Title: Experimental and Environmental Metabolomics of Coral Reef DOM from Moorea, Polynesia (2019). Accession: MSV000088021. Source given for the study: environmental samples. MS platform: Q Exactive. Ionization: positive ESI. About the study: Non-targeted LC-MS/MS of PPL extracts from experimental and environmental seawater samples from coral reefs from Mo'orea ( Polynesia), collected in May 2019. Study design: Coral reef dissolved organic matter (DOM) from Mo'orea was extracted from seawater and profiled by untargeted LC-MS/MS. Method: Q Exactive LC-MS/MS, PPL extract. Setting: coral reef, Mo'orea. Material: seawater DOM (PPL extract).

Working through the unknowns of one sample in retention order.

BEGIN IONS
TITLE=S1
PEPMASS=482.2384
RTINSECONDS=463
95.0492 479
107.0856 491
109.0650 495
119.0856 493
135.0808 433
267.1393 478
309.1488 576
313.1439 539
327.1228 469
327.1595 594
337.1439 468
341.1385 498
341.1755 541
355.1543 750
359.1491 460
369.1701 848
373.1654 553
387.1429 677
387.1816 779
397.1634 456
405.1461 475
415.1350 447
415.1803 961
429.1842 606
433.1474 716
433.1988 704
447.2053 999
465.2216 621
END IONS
Ion formula C24H36NO9+; adduct and structure open.

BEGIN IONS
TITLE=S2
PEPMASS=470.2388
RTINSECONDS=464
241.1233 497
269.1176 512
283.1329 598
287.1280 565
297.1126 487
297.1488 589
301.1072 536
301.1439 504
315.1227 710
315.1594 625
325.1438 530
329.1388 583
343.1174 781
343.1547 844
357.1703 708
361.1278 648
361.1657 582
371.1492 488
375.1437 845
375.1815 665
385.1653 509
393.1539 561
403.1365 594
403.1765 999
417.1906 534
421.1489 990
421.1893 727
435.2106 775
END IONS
Likely formula C23H32O9 ([M+NH4]+, ion C23H36NO9+).

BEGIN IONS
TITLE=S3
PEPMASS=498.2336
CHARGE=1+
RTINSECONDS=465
95.0493 451 C6H7O+
99.0441 428 C5H7O2+
107.0856 424 C8H11+
109.0650 462 C7H9O+
135.0805 451 C9H11O+
173.0960 410 C12H13O+
227.1079 453
265.1251 396
283.1330 544
297.1488 465
311.1279 649
325.1436 734
329.1386 529
339.1229 408
343.1175 400
343.1544 577
353.1380 490 C21H21O5+ loss of C3H15NO5
357.1326 453
357.1705 457 C21H25O5+ loss of C3H11NO5
371.1486 739 C21H23O6+ loss of C3H13NO4
385.1644 719 C22H25O6+ loss of C2H11NO4
389.1608 641 C21H25O7+ loss of C3H11NO3
399.1397 434
403.1769 899
413.1535 487
431.1675 999
449.1853 969
463.1953 899 C24H31O9+ loss of H2O + NH3
END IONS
Best ion formula, uncertain: C24H36NO10+. Confidence 0.89.

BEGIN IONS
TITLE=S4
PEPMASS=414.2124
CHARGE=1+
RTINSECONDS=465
217.1224 301 C14H17O2+ loss of C6H15NO6
227.1074 352 C15H15O2+ loss of C5H17NO6
231.1378 300 C15H19O2+ loss of C5H13NO6
241.1227 428
245.1183 394
259.1340 511
269.1182 329 C17H17O3+ loss of C3H15NO5
273.1135 326
273.1497 395 C17H21O3+ loss of C3H11NO5
287.1288 682 C17H19O4+ loss of C3H13NO4
291.1602 302 C17H23O4+ loss of C3H9NO4
301.1447 544 C18H21O4+ loss of C2H11NO4
305.1030 270
305.1396 505 C17H21O5+ loss of C3H11NO3
315.1237 365 C18H19O5+ loss of C2H13NO3
319.1553 818
329.1393 379 C19H21O5+ loss of CH11NO3
333.1343 370 C18H21O6+ loss of C2H11NO2
333.1711 350
337.1287 301 C17H21O7+ loss of C3H11NO
337.1659 438 C18H25O6+ loss of C2H7NO2
347.1501 837 C19H23O6+ loss of CH9NO2
351.1818 352
361.1654 343 C20H25O6+ loss of 2 H2O + NH3
365.1227 288
365.1610 999
379.1763 814 C20H27O7+ loss of H2O + NH3
397.1873 447
END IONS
Likely formula C20H28O8 ([M+NH4]+, ion C20H32NO8+). Confidence 0.99.

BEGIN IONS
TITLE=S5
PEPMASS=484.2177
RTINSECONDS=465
107.0856 405 C8H11+
119.0857 420 C9H11+
227.1080 434
241.1232 439 C16H17O2+
269.1176 571
283.1330 526
287.1280 421 C17H19O4+ loss of C6H15NO6
297.1125 562
297.1488 453
311.1281 611
315.1227 461
329.1385 760
343.1544 588 C20H23O5+ loss of C3H11NO5
357.1331 811 C20H21O6+ loss of C3H13NO4
357.1707 447 C21H25O5+ loss of C2H9NO5
371.1482 534 C21H23O6+ loss of C2H11NO4
371.1867 519 C22H27O5+ loss of CH7NO5
375.1441 549 C20H23O7+ loss of C3H11NO3
389.1593 959 C21H25O7+ loss of C2H9NO3
399.1851 411
403.1322 452
407.1700 449 C21H27O8+ loss of C2H7NO2
417.1540 824 C22H25O8+ loss of CH9NO2
417.1944 475
431.2120 420
435.1599 999
449.1706 762
467.1872 462
END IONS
Likely formula C23H30O10 ([M+NH4]+, ion C23H34NO10+). A better scan would help confirm this. Confidence 0.90.

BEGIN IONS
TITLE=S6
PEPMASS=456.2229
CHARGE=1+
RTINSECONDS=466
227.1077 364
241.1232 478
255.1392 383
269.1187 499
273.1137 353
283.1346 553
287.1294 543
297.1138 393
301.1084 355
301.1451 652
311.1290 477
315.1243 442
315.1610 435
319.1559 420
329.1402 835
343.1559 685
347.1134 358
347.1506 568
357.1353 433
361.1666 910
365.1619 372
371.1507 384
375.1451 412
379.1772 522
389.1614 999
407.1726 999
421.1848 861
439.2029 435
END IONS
Ion formula C22H34NO9+; adduct and structure open.

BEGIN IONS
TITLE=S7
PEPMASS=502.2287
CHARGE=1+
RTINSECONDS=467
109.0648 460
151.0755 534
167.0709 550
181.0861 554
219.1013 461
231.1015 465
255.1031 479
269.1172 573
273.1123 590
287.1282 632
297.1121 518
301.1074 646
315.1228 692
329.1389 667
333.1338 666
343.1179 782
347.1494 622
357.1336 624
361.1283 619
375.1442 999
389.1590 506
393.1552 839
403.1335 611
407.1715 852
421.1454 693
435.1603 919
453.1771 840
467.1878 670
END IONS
Reads as calcium adduct ion (CaC18H39N4O8Na+). Confidence 0.50.

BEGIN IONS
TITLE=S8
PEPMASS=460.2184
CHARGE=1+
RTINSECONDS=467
109.0648 407 C7H9O+
167.0708 373 C9H11O3+
173.0963 370 C12H13O+
189.0913 360 C12H13O2+
203.1066 376 C13H15O2+
213.0923 415
231.1015 524 C14H15O3+
245.1174 503 C15H17O3+
255.1023 388
259.0969 458
273.1123 817
277.1076 368
287.1280 532
291.1232 523
301.1074 621
305.1387 606
315.1226 542 C18H19O5+ loss of C3H15NO5
319.1179 680
333.1335 999 C18H21O6+ loss of C3H13NO4
337.1287 388
347.1497 437 C19H23O6+ loss of C2H11NO4
351.1443 670 C18H23O7+ loss of C3H11NO3
361.1281 691 C19H21O7+ loss of C2H13NO3
365.1599 873 C19H25O7+ loss of C2H9NO3
379.1390 633 C19H23O8+ loss of C2H11NO2
393.1544 924 C20H25O8+ loss of CH9NO2
411.1670 911
425.1812 499 C21H29O9+ loss of H2O + NH3
END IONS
Likely formula C21H30O10 ([M+NH4]+, ion C21H34NO10+). Confidence 0.90.

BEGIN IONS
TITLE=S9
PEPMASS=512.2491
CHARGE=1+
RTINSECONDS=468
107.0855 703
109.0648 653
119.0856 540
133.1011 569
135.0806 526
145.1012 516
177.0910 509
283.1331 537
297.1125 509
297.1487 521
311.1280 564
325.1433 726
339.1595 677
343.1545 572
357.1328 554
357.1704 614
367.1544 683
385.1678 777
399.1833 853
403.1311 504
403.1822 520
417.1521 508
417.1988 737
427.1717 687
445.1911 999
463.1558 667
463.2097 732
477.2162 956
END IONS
Ion formula C25H38NO10+; adduct and structure open. A better scan would help confirm this.

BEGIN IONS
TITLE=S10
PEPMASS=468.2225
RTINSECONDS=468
107.0855 359 C8H11+
161.0960 374 C11H13O+
211.1127 365 C15H15O+
243.1382 378 C16H19O2+
253.1235 379 C17H17O2+
267.1380 428
271.1329 370 C17H19O3+ loss of C6H15NO6
285.1488 383 C18H21O3+ loss of C5H13NO6
295.1330 511
299.1278 446
313.1436 660
327.1591 507 C20H23O4+ loss of C3H11NO5
331.1544 409 C19H23O5+ loss of C4H11NO4
341.1383 624 C20H21O5+ loss of C3H13NO4
345.1702 389 C20H25O5+ loss of C3H9NO4
355.1540 581 C21H23O5+ loss of C2H11NO4
355.1915 430 C22H27O4+ loss of CH7NO5
359.1492 546 C20H23O6+ loss of C3H11NO3
373.1648 892 C21H25O6+ loss of C2H9NO3
387.1801 365 C22H27O6+ loss of CH7NO3
391.1779 489
401.1595 924 C22H25O7+ loss of CH9NO2
405.1921 383 C22H29O7+ loss of CH5NO2
415.2193 402 C20H33NO8+•
419.1723 999
433.1796 905
433.2287 361
451.1958 616 C23H31O9+ loss of NH3
END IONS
Ion formula C23H34NO9+; adduct and structure open. Confidence 1.00.

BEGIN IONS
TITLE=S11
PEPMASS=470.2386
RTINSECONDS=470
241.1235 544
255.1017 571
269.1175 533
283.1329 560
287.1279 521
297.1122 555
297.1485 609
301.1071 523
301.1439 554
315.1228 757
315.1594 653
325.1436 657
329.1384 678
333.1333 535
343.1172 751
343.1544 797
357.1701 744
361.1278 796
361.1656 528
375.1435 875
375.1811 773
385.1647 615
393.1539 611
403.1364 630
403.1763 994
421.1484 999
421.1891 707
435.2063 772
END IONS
Likely formula C23H32O9 ([M+NH4]+, ion C23H36NO9+).

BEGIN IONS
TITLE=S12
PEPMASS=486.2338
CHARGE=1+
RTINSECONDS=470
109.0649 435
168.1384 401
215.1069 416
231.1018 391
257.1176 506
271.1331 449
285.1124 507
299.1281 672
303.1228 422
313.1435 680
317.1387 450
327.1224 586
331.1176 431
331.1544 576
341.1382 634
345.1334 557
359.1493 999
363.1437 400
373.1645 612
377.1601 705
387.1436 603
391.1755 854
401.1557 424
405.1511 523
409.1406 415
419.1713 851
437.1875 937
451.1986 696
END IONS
Ion formula C23H36NO10+; adduct and structure open.

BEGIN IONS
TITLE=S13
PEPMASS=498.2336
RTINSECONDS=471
95.0492 393 C6H7O+
109.0649 486 C7H9O+
119.0855 403 C9H11+
135.0804 396 C9H11O+
255.1390 397 C17H19O2+
269.1172 439 C17H17O3+
283.1328 477
297.1487 435
301.1440 432 C18H21O4+ loss of C6H15NO6
311.1278 580
325.1435 636
329.1384 500
339.1228 468
343.1542 671
353.1384 525 C21H21O5+ loss of C3H15NO5
357.1329 415
357.1704 480 C21H25O5+ loss of C3H11NO5
371.1487 767 C21H23O6+ loss of C3H13NO4
385.1643 665 C22H25O6+ loss of C2H11NO4
389.1607 540 C21H25O7+ loss of C3H11NO3
399.1397 418
403.1765 925 C22H27O7+ loss of C2H9NO3
413.1529 405
431.1682 966
445.1745 450
449.1822 999 C23H29O9+ loss of CH7NO
463.1928 887
481.2107 566
END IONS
Likely formula C24H32O10 ([M+NH4]+, ion C24H36NO10+). Confidence 0.85.

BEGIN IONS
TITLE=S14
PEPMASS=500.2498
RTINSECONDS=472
99.0805 54 C6H11O+
115.0754 133 C6H11O2+
117.0910 999 C6H13O2+
175.1330 458 C9H19O3+
177.0910 39
192.1381 41 C12H18NO+
233.1748 170 C12H25O4+
285.1485 39
291.2173 38
299.1277 37
313.1430 44
327.1223 38
327.1589 47
331.1173 37
341.1380 41
355.1537 51 C21H23O5+ loss of C3H15NO5
373.1270 42
373.1646 57 C21H25O6+ loss of C3H13NO4
387.1840 43
391.1376 42
401.1614 41
405.1472 52
415.1742 45 C23H27O7+ loss of CH11NO3
433.1930 70
451.1446 43
451.1990 49
465.2209 42
483.3534 61
END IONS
Best ion formula, uncertain: C24H38NO10+. A better scan would help confirm this. Confidence 0.76.

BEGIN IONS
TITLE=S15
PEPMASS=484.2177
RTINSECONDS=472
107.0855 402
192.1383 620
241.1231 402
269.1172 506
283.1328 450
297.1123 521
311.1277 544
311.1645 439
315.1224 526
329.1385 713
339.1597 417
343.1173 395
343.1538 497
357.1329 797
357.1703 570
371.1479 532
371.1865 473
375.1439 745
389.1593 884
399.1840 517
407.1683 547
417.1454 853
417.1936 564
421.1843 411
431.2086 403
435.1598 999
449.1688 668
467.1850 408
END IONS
Ion formula C23H34NO10+; adduct and structure open. A better scan would help confirm this.

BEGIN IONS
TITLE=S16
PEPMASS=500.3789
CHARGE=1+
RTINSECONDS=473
97.0648 31
99.0805 48 C6H11O+
101.0962 34
109.0646 22
115.0754 126 C6H11O2+
117.0910 999 C6H13O2+
175.1330 446 C9H19O3+
192.1382 65 C12H18NO+
233.1748 162 C12H25O4+
251.1852 34
271.1328 23
291.2163 38
313.1435 20
327.1596 21
341.1385 25
345.1338 21
355.1549 27
373.1673 30
387.1841 24
391.1325 23
405.1475 26
433.1453 20
433.1952 29
451.1573 25
465.2199 28
483.3531 53 C24H51O9+ loss of NH3
END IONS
[M+NH4]+ of C24H50O9, probably PPG (8), CC(O)COC(C)COC(C)COC(C)COC(C)COC(C)COC(C)COC(C)CO. Likely class: Organooxygen compounds. Confidence 0.74.
Ranked candidates for C24H50O9 [M+NH4]+: PPG (8), CC(O)COC(C)COC(C)COC(C)COC(C)COC(C)COC(C)COC(C)CO, p=0.74; OCCCOCCCOCCCOCCCOCCCOCCCOCCCOCCCO, p=0.05; CC(O)COC(C)COC(C)COC(C)COCC(C)OCC(C)OCC(C)OCC(C)O, p=0.04; other, p=0.17

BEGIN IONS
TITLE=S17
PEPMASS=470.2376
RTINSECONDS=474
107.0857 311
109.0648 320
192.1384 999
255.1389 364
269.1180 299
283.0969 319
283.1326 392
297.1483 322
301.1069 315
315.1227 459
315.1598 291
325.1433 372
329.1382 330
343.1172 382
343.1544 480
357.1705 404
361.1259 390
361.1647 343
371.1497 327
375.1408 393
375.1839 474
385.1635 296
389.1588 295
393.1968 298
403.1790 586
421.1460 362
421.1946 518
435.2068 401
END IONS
Ion formula C23H36NO9+; adduct and structure open.

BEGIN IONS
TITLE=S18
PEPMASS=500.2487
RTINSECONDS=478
81.0700 24
97.0649 41 C6H9O+
99.0805 58 C6H11O+
101.0962 38
115.0754 186 C6H11O2+
117.0911 999 C6H13O2+
119.0491 30
157.1223 29
175.1330 447 C9H19O3+
192.1383 90 C12H18NO+
233.1748 175 C12H25O4+
251.1860 21
291.2164 44 C15H31O5+
313.1435 22
341.1382 23
345.1331 20
355.1540 24
373.1674 25
391.1809 21
433.1931 20
483.3533 46
END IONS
Best ion formula, uncertain: C24H38NO10+. A better scan would help confirm this. Confidence 0.76.

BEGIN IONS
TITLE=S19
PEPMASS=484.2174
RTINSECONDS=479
107.0857 185 C8H11+
109.0650 206 C7H9O+
119.0492 198 C8H7O+
192.1384 586 C12H18NO+
229.1431 999 C12H21O4+
269.1176 247
283.1333 199
297.1121 224
297.1486 178
311.1279 249
315.1226 202
329.1387 289
339.1596 204 C21H23O4+ loss of C2H11NO6
343.1544 247 C20H23O5+ loss of C3H11NO5
347.1490 203 C19H23O6+ loss of C4H11NO4
357.1332 340 C20H21O6+ loss of C3H13NO4
357.1707 199 C21H25O5+ loss of C2H9NO5
361.1653 181 C20H25O6+ loss of C3H9NO4
371.1476 200
371.1884 207
375.1443 294 C20H23O7+ loss of C3H11NO3
389.1576 326
407.1684 207
417.1459 291
417.2034 205
435.1595 410
449.1677 205
449.2325 184
END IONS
Ion formula C23H34NO10+; adduct and structure open. A better scan would help confirm this. Confidence 0.98.
